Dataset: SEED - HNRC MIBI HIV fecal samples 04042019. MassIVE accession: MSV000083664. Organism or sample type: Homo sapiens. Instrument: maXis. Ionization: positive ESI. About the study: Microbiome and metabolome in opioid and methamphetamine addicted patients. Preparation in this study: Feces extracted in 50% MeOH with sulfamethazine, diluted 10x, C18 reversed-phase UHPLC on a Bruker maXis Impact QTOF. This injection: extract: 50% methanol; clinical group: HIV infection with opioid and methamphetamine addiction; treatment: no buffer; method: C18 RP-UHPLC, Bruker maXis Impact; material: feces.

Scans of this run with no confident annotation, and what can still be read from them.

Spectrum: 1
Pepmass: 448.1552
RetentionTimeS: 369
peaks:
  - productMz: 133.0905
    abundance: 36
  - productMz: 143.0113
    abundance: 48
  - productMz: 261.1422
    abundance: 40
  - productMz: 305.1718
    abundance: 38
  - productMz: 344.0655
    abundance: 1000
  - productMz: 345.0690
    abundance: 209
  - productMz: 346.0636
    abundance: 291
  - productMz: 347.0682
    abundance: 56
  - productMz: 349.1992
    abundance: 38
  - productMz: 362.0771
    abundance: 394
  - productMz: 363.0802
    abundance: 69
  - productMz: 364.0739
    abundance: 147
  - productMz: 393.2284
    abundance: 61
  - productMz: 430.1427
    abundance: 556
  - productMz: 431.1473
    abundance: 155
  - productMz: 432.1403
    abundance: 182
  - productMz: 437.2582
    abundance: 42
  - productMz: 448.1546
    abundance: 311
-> Precursor loses H2O to 430.1427. Candidate ion formulas, none certain: C26H23FNO5+ (score 0.18, explains 74%).

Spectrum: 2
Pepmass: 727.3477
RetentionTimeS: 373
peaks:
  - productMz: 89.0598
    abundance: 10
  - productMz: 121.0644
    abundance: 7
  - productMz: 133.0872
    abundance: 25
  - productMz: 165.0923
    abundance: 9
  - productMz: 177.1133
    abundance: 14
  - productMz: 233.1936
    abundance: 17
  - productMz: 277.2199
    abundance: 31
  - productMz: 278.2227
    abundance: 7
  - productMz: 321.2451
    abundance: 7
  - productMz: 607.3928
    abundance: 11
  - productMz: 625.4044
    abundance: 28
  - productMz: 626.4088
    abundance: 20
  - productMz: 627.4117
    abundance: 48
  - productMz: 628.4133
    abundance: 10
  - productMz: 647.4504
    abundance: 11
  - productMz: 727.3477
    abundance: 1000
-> Low-mass fragments fit 121.0644 C8H9O+, 89.0598 C4H9O2+. Commonly read as 89.0598 (polyethylene glycol unit), though other structures fit.

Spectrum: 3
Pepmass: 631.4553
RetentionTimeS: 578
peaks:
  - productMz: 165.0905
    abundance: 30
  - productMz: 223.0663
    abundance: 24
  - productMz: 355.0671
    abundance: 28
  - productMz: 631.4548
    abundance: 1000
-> Ion formula probably C38H63O7+.

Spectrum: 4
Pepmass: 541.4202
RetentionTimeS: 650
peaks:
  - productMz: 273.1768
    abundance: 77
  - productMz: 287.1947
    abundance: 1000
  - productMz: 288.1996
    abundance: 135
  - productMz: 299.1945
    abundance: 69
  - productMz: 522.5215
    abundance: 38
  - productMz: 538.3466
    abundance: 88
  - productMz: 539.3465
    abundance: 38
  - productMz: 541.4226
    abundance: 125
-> Candidate ion formulas, none certain: C30H57N2O6+ (score 0.17, explains 70%).

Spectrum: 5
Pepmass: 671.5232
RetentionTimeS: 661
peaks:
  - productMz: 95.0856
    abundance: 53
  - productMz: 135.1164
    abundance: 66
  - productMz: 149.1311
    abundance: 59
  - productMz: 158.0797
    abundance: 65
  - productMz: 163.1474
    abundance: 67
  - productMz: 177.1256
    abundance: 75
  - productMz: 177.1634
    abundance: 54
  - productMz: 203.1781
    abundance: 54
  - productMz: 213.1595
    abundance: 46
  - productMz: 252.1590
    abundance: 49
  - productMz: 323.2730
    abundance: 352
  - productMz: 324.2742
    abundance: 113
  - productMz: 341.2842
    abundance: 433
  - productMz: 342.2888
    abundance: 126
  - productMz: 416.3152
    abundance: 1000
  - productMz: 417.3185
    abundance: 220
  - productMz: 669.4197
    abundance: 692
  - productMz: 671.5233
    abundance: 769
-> Low-mass fragments fit 163.1474 C12H19+, 149.1311 C11H17+, 135.1164 C10H15+, 95.0856 C7H11+.
